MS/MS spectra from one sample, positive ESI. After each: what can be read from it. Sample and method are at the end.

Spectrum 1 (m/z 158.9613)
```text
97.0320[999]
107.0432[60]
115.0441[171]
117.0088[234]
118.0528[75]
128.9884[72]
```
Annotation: Likely inorganic or metal-containing ion. A better scan would help confirm this. Estimated probability 0.76. Eluted at 26.9 min. Energy setting: 35.

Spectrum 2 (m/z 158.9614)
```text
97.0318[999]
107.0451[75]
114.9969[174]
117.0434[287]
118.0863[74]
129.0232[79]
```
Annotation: Likely inorganic or metal-containing ion. A better scan would help confirm this. Estimated probability 0.77. Eluted at 26.9 min. Energy setting: 35.

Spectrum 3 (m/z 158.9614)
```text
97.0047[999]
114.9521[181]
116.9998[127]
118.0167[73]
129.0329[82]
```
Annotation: Likely inorganic or metal-containing ion. A better scan would help confirm this. Estimated probability 0.76. Eluted at 26.8 min. Energy setting: 35.

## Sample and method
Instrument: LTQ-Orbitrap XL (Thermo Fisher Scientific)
Sample: blank or medium control
Title: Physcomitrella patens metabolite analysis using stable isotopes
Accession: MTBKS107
